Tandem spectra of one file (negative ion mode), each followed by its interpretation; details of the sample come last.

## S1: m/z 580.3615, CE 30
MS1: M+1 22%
78.9593:25[O3P-] 97.0276:11 134.8796:8 152.9959:100[C3H6O5P-] 281.2492:20[C18H33O2-] 389.4724:9 493.3317:29[C25H50O7P- (C3H5NO2 lost)]
Probably LPS 22:0, C28H56NO9P, as [M-H]-. Retention time: 11.1 min.

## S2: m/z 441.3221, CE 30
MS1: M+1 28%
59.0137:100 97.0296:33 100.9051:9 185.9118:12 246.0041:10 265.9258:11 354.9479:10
Candidate ion formulas, none certain: C25H45O6- (score 0.54, explains 50%). Top candidate: [M-H]- of C25H46O6. Assuming C25H45O6-: fragment formulas: 97.0296 C5H5O2-, 59.0137 C2H3O2-. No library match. Retention time: 11.2 min.

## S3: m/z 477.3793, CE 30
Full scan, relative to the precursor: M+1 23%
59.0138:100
Fragments with one fitting formula: 59.0138 C2H3O2-. Candidate ion formulas, none certain: C26H53O7- (score 0.58, explains 67%). Top candidate: [M-H]- of C26H54O7. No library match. Retention time: 11.6 min.

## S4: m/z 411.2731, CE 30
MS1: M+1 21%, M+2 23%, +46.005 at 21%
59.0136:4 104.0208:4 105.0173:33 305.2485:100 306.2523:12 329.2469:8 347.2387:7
Formula: undetermined. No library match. Retention time: 11.6 min.

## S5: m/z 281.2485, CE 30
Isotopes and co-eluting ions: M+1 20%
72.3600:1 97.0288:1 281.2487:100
Ion formula probably C18H33O2-. Another ion of the same compound would help confirm this. Retention time: 11.7 min.

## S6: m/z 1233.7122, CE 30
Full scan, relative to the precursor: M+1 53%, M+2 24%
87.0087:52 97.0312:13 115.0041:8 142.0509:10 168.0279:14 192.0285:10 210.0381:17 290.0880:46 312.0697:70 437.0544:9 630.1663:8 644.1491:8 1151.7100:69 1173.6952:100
Precursor loses C2H4O2 to 1173.6952. Fragments with one fitting formula: 142.0509 C6H8NO3-, 115.0041 C4H3O4-, 87.0087 C3H3O3-. Formula: undetermined. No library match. Retention time: 12.0 min.

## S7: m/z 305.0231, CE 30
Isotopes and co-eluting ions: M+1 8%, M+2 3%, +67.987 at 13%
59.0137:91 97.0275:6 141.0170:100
Reads as salt cluster ion (C8H12O8Na3-). Retention time: 12.1 min.

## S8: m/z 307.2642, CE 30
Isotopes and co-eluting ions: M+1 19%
59.0137:2[C2H3O2-] 72.0072:2 97.0297:1[C5H5O2-] 289.2542:1[C20H33O- (H2O lost)] 307.2644:100[precursor]
A weak lead: FA 20:2, C20H36O2, [M-H]-. Retention time: 12.2 min.

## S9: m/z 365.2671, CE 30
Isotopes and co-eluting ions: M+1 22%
59.0137:11[C2H3O2-] 283.2643:100[C18H35O2- (C2H3NaO2 lost)] 365.2673:22[precursor]
The ion is C20H38NaO4-. Another ion of the same compound would help confirm this. Retention time: 12.3 min.

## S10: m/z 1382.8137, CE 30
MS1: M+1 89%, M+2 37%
97.0274:5[C3H3N3O-•] 97.0342:3 100.0404:3[C4H6NO2-] 101.0242:6[C4H5O3-] 113.0246:5[C5H5O3-] 126.0563:3[C6H8NO2-] 138.0567:2[C7H8NO2-] 143.0347:3[C6H7O4-] 170.0460:2[C7H8NO4-] 262.0945:2[C10H16NO7-] 290.0882:32[C11H16NO8-] 564.5375:4 1091.7236:9 1382.8148:100[precursor]
Ion C67H120N3O26-, likely [M-H]- of C67H121N3O26; structure open. Likely class: Sphingolipids. Retention time: 12.4 min.
Ranked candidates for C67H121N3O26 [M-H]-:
GM2 d18:1/18:0, CCCCCCCCCCCCCC=CC(O)C(COC1OC(CO)C(OC2OC(CO)C(OC3OC(CO)C(O)C(O)C3NC(C)=O)C(OC3(C(=O)O)CC(O)C(NC(C)=O)C(C(O)C(O)CO)O3)C2O)C(O)C1O)NC(=O)CCCCCCCCCCCCCCCCC (30%)
GM2 d20:1/16:0, CCCCCCCCCCCCCCCC=CC(O)C(COC1OC(CO)C(OC2OC(CO)C(OC3OC(CO)C(O)C(O)C3NC(C)=O)C(OC3(C(=O)O)CC(O)C(NC(C)=O)C(C(O)C(O)CO)O3)C2O)C(O)C1O)NC(=O)CCCCCCCCCCCCCCC (22%)
other (48%)

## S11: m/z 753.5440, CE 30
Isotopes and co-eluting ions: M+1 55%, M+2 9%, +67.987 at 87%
78.9592:26[O3P-] 97.0288:41[C5H5O2-] 105.9867:6 152.9962:42[C3H6O5P-] 201.8885:14 201.9063:11 241.2176:100[C15H29O2-] 264.0519:6 288.2924:32 377.2098:36 582.9689:7 621.1988:7 635.2347:7 666.5099:22
Ion formula probably C43H78O8P-. Another ion of the same compound would help confirm this. Retention time: 12.6 min.

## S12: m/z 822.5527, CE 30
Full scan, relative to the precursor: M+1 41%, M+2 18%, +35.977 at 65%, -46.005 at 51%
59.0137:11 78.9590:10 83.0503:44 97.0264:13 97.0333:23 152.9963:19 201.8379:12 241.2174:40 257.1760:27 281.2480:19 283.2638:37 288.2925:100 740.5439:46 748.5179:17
Fragments with one fitting formula: 59.0137 C2H3O2-. Formula: undetermined. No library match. Retention time: 12.6 min.

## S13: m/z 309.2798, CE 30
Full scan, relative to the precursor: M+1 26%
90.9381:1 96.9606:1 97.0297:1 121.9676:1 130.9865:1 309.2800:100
Ion formula probably C20H37O2-. Retention time: 12.8 min.

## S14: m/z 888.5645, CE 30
78.9590:17[O3P-] 152.9961:13[C3H6O5P-] 223.0016:8[C6H8O7P-] 241.0120:29[C6H10O8P-] 242.0161:6 281.2486:26[C18H33O2-] 282.2524:17 283.2641:11[C18H35O2-] 284.2686:10 285.2719:7 304.2360:8 307.2645:23[C20H35O2-] 308.2677:20 888.5681:100[precursor]
Ion formula probably C46H83NO13P-. Likely class: Glycerophospholipids. Retention time: 12.9 min.

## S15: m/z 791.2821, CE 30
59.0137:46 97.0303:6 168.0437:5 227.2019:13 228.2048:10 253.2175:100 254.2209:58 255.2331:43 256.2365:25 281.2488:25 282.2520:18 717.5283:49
Fragments with one fitting formula: 97.0303 C5H5O2-, 59.0137 C2H3O2-. Formula: undetermined. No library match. The spectrum may be mixed. Retention time: 13.3 min.

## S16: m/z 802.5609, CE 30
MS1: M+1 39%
78.9590:24[O3P-] 152.9962:51[C3H6O5P-] 253.2174:70[C16H29O2-] 267.2323:18[C17H31O2-] 281.2488:96[C18H33O2-] 282.2510:13 283.2646:100[C18H35O2-] 307.2637:13[C20H35O2-] 309.2799:18[C20H37O2-] 419.2581:22 701.5113:31[C39H74O8P- (C4H7NO2 lost)] 728.5290:12 742.5447:14 802.5671:22[precursor]
Ion C43H81NO10P-, likely [M-H]- of C43H82NO10P; structure open. Retention time: 13.3 min.
Ranked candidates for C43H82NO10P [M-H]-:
CCCCCCCCC=CCCCCCCCC(=O)OC(COC(=O)CCCCCCCCCCCCCCCCC)COP(=O)(O)OCCNCC(=O)O (30%)
CCCCCCCCC=CCCCCCCCC(=O)OC(COC(=O)CCCCCCCCCCCCCCCCC)COP(=O)(O)OCC(NC)C(=O)O (4%)
PT(18:0/18:1(9Z)), CCCCCCCCC=CCCCCCCCC(=O)OC(COC(=O)CCCCCCCCCCCCCCCCC)COP(=O)(O)OC(C)C(N)C(=O)O (3%)
other (63%)

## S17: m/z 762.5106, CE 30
59.0137:46[C2H3O2-] 78.9590:60[O3P-] 140.0123:7[C2H7NO4P-] 168.0434:51[C4H11NO4P-] 169.0463:7 227.2023:9[C14H27O2-] 253.2177:34[C16H29O2-] 257.2284:15[C19H29-] 279.2336:8[C18H31O2-] 281.2486:61[C18H33O2-] 301.2174:63[C20H29O2-] 303.2325:12[C20H31O2-] 688.5506:100 762.5121:11[precursor]
Ion formula probably C43H73NO8P-. The spectrum may be mixed. Retention time: 13.4 min.

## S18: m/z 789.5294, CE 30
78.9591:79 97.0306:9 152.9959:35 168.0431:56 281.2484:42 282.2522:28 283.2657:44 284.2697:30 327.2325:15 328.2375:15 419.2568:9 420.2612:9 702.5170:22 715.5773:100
Fragments with one fitting formula: 97.0306 C5H5O2-. Formula: undetermined. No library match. The spectrum may be mixed. Retention time: 13.5 min.

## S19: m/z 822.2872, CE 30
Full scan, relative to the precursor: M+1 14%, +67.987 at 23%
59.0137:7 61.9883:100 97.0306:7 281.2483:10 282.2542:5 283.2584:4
Fragments with one fitting formula: 97.0306 C5H5O2-, 59.0137 C2H3O2-. Formula: undetermined. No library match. Retention time: 13.8 min.

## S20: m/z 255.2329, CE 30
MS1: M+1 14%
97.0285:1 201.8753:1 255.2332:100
Ion formula probably C16H31O2-. Possibly formed in the source. Retention time: 13.9 min.

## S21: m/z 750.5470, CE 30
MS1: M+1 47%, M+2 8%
59.0137:9[C2H3O2-] 78.9592:9[O3P-] 97.0316:11 140.0119:8[C2H7NO4P-] 227.2016:8[C14H27O2-] 255.2330:15[C16H31O2-] 259.2440:7[C19H31-] 285.2603:10[C21H33-] 301.2175:31[C20H29O2-] 303.2333:89[C20H31O2-] 329.2487:100[C22H33O2-] 438.3002:14[C21H45NO6P-] 464.3122:12[C23H47NO6P-] 750.5482:47[precursor]
Probably PE O-38:5, C43H78NO7P, as [M-H]-. Retention time: 13.9 min.

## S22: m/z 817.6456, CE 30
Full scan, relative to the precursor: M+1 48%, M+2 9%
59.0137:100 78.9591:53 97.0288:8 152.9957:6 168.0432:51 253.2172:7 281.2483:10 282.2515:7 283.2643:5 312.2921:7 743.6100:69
Fragments with one fitting formula: 59.0137 C2H3O2-. Formula: undetermined. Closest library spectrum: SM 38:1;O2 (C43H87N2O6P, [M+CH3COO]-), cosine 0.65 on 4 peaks; too weak to name it. Retention time: 14.0 min.

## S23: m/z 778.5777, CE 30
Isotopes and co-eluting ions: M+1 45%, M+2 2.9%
59.0137:20[C2H3O2-] 78.9592:7[O3P-] 227.2015:12[C14H27O2-] 255.2332:96[C16H31O2-] 285.2577:6[C21H33-] 329.2487:100[C22H33O2-] 331.2647:11[C22H35O2-] 357.2781:4[C24H37O2-] 448.3221:9[C23H47NO5P-] 466.3305:13[C23H49NO6P-] 704.5627:33 778.5750:30[precursor]
A weak lead: PE O-40:5, C45H82NO7P, [M-H]-. Retention time: 14.2 min.

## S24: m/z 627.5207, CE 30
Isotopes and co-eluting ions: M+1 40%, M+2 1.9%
59.0137:100[C2H3O2-] 61.9884:16 97.0301:6[C5H5O2-]
Ion formula probably C37H71O7-. Retention time: 14.5 min.

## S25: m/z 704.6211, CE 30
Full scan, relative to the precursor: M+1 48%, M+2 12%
59.0137:97[C2H3O2-] 235.2066:21[C16H27O-] 255.2334:29[C16H31O2-] 261.2223:11[C18H29O-] 283.2637:5[C18H35O2-] 347.3320:13[C24H43O-] 364.3593:10[C24H46NO-] 365.3421:9[C24H45O2-] 388.3603:4[C26H46NO-] 390.3741:63[C26H48NO-] 406.3689:7[C26H48NO2-] 614.5897:5[C41H76NO2- (C3H6O3 lost)] 644.5985:100[C42H78NO3- (C2H4O2 lost)]
A weak lead: Cer 42:3;O2, C42H79NO3, [M+CH3COO]-. Retention time: 14.5 min.

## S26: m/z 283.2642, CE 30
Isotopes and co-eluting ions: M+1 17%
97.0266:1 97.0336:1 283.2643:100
Ion formula probably C18H35O2-. Possibly formed in the source. Retention time: 14.6 min.

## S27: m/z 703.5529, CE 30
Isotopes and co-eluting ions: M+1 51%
59.0137:100[C2H3O2-]
Ion formula probably C41H76NaO7-. Another ion of the same compound would help confirm this. Retention time: 14.7 min.

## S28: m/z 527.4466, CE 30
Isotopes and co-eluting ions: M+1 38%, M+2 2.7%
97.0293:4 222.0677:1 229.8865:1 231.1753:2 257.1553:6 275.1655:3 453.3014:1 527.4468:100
Candidate ion formulas, none certain: C35H59O3- (score 0.84, explains 83%). Top candidate: [M-H]- of C35H60O3. Assuming C35H59O3-: peaks explained: 275.1655 C17H23O3-, 257.1553 C17H21O2-, 231.1753 C16H23O-, 97.0293 C5H5O2-. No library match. Retention time: 14.8 min.

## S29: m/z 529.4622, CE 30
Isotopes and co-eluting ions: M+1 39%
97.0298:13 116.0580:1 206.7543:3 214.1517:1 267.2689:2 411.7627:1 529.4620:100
Candidate ion formulas, none certain: C35H61O3- (score 0.70, explains 51%). Top candidate: [M-H]- of C35H62O3. Assuming C35H61O3-: assigned ions: 267.2689 C18H35O-, 97.0298 C5H5O2-. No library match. Retention time: 14.8 min.

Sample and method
Organism: Mus musculus
Mass spectrometer: Thermo Q Exactive Plus Orbitrap
Preparation in this study: Cell pellets extracted with methyl-tert-butyl ether in HCl/methanol with SPLASH lipid standards; organic phase dried. Reversed-phase C18 LC (Vanquish Horizon), Q Exactive Plus, positive and negative modes, ddMS2.
Study design: Mouse N2A cells lacking Piezo1 were transfected with an empty tdTomato vector (mock), TMEM120A or TMEM120B. Lipid profiles were compared to test whether TMEM120A changes cellular lipid content, which could explain its inhibition of PIEZO2 channels.
This injection: strain: N2A Piezo1 knockout cell line; method: negative ionization, reversed phase lipidomics; time: 48 hours after transfection; material: Neuro2A cells
Dataset: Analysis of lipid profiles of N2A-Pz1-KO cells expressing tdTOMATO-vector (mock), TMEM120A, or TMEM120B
